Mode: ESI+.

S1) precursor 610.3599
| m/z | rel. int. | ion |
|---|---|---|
| 84.0441 | 7 | C4H6NO+ |
| 86.0962 | 15 | C5H12N+ |
| 101.0708 | 4 | C4H9N2O+ |
| 110.0708 | 4 |  |
| 115.0862 | 5 | C5H11N2O+ |
| 116.0704 | 6 | C5H10NO2+ |
| 130.0497 | 12 | C5H8NO3+ |
| 147.0762 | 34 | C5H11N2O3+ |
| 169.1333 | 6 | C9H17N2O+ |
| 183.1490 | 25 | C10H19N2O+ |
| 184.1523 | 10 |  |
| 197.1286 | 4 |  |
| 198.1240 | 3 |  |
| 211.1443 | 21 | C11H19N2O2+ |
| 212.1477 | 10 |  |
| 226.1188 | 17 | C10H16N3O3+ |
| 227.1026 | 7 | C10H15N2O4+ |
| 230.1151 | 3 |  |
| 244.1001 | 3 |  |
| 244.1294 | 100 | C10H18N3O4+ |
| 245.1324 | 16 |  |
| 286.1768 | 28 | C13H24N3O4+ |
| 287.1801 | 20 | C22H23+ |
| 325.1869 | 3 |  |
| 339.2035 | 9 | C16H27N4O4+ |
| 400.2595 | 3 |  |
| 468.2464 | 6 |  |
| 567.3148 | 5 |  |
-> Best ion formula, uncertain: C33H48N5O6+. (p = 0.54). Retention 308 s.

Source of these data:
Species: Escherichia coli
Mass spectrometer: Orbitrap ID-X
Preparation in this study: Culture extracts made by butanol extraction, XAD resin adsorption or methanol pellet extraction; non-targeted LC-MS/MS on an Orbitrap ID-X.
Medium: LB
Extract: XAD resin
Method: Orbitrap ID-X LC-MS/MS
Data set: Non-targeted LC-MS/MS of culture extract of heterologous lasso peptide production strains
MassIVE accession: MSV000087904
